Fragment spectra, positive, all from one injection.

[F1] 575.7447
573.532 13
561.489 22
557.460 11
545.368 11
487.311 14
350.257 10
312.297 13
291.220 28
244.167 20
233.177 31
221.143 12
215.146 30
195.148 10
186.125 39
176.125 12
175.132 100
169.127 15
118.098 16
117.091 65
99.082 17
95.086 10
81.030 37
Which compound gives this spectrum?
Small ions: 118.098 C4H12N3O+, 95.086 C7H11+. Observed at 8.9 min.

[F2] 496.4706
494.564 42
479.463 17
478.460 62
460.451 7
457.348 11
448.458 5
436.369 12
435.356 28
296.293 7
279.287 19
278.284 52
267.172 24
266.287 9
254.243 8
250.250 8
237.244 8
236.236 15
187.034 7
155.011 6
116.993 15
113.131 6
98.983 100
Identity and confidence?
Composition C31H62NO3+; not identified further. Some main peaks are unassigned, so the spectrum may be mixed. Observed at 9.0 min.

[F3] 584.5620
584.565 41 C36H74NO4+ (precursor)
582.540 30
568.557 19
567.553 47
566.551 100 C36H72NO3+ loss of H2O
565.536 12
564.532 19
558.015 14
549.542 31
548.540 57 C36H70NO2+ loss of 2 H2O
546.531 9
298.309 10 C19H40NO+
285.296 36
284.296 44 C18H38NO+
279.288 10
267.285 14
266.283 30 C18H36N+
254.286 12
215.148 17
175.133 17 C9H19O3+
117.092 18 C6H13O2+
95.084 10
Which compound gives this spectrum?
Tentatively the lipid Cer 36:0;O3 (C36H73NO4, [M+H]+). Observed at 9.0 min.

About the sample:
Organism: Homo sapiens
Acquired on: maXis
Study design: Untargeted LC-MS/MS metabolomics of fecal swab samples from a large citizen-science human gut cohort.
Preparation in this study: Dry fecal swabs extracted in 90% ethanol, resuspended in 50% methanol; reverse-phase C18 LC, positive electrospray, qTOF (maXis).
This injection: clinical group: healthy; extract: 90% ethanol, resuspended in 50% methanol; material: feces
Data set: AmericanGut3K dataset
